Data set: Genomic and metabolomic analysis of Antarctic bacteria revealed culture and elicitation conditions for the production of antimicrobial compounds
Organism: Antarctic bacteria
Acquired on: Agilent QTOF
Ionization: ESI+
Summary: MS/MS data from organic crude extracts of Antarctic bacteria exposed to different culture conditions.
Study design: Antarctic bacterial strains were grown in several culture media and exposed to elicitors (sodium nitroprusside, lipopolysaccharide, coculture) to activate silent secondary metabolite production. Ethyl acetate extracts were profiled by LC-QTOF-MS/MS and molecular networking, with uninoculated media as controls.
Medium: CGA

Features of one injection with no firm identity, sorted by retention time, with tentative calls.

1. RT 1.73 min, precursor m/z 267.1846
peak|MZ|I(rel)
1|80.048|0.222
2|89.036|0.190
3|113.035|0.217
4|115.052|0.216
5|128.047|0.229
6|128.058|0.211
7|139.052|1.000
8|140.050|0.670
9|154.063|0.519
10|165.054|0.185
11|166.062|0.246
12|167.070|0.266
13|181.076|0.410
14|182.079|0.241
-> Probably not a sample metabolite as such: calcium adduct ion, CaC14H29NO+.

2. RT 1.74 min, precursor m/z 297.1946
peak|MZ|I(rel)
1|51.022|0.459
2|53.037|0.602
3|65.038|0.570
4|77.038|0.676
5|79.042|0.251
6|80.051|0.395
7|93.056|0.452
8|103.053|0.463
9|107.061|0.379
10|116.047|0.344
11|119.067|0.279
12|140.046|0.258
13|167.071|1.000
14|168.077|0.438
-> Ion formula probably C19H25N2O+.
Peak assignments: m/z 51.022 C4H3+; m/z 53.037 C4H5+; m/z 65.038 C5H5+; m/z 77.038 C6H5+; m/z 80.051 C5H6N+; m/z 103.053 C8H7+; m/z 107.061 C6H7N2+
Structure candidates for C19H24N2O [M+H]+, most likely first: Cinchotine, CCC1CN2CCC1CC2C(O)c1ccnc2ccccc12 0.24; 2-(2,2-diphenylhydrazinyl)-1-methylcyclohexan-1-ol, CC1(O)CCCCC1NN(c1ccccc1)c1ccccc1 0.04; none of these 0.72

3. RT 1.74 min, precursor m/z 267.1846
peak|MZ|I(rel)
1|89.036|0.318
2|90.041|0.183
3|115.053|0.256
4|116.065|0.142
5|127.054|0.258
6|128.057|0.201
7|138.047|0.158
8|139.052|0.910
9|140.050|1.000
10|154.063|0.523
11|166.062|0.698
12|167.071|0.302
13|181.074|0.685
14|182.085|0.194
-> Probably not a sample metabolite as such: calcium adduct ion, CaC14H29NO+.
